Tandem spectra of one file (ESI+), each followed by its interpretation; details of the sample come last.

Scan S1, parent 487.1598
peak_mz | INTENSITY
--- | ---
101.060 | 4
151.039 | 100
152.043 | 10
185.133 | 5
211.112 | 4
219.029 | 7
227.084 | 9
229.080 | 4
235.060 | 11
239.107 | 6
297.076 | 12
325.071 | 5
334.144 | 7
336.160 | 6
Tentative composition C25H27O10+. RT = 8.5 min.
Peak formulas, by exact mass: 151.039 C8H7O3+ | 185.133 C14H17+ | 211.112 C15H15O+ | 219.029 C11H7O5+ | 235.060 C12H11O5+ | 239.107 C16H15O2+ | 297.076 C17H13O5+ | 325.071 C18H13O6+

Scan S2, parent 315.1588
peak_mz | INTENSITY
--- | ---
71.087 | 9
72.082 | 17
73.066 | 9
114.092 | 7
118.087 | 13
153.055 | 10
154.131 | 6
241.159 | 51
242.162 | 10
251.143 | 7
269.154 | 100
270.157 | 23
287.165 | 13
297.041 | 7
Ion C19H23O4+, likely [M+H]+ of C19H22O4; structure open. RT = 8.5 min.
Peak formulas, by exact mass: 71.087 C5H11+ | 73.066 C4H9O+ | 153.055 C8H9O3+ | 241.159 C17H21O+ loss of C2H2O3 | 269.154 C18H21O2+ loss of CH2O2 | 287.165 C18H23O3+ loss of CO
Ranked candidates for C19H22O4 [M+H]+: C=C(C)C1OC(=O)C=C2C1=CC1OC(=O)C3(C)CCCC2(C)C13: 0.11 | Gibberellin A120, C=C1CC23CC1CCC2C12C=CCC(C)(C(=O)O1)C2C3C(=O)O: 0.04 | other: 0.85

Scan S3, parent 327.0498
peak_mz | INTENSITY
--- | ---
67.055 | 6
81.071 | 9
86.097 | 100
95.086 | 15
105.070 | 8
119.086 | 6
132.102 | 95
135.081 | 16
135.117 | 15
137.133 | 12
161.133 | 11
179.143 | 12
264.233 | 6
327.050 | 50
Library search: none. No confident formula. Fragments with one fitting formula: 132.102 C6H14NO2+, 119.086 C9H11+, 105.070 C8H9+, 95.086 C7H11+, 86.097 C5H12N+, 81.071 C6H9+, 67.055 C5H7+. Commonly read as 86.097 (leucine or isoleucine immonium), though other structures fit. RT = 8.6 min

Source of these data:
Organism: Fusarium fujikuroi
Mass spectrometer: Q Exactive
Sample metadata: treatment: conditioned medium of R. solanacearum ΔrmyA mutant (no ralsolamycin); material: culture extract; medium: low-nitrogen ICI medium (6 mM NH4NO3)
Data set: Fusarium
MassIVE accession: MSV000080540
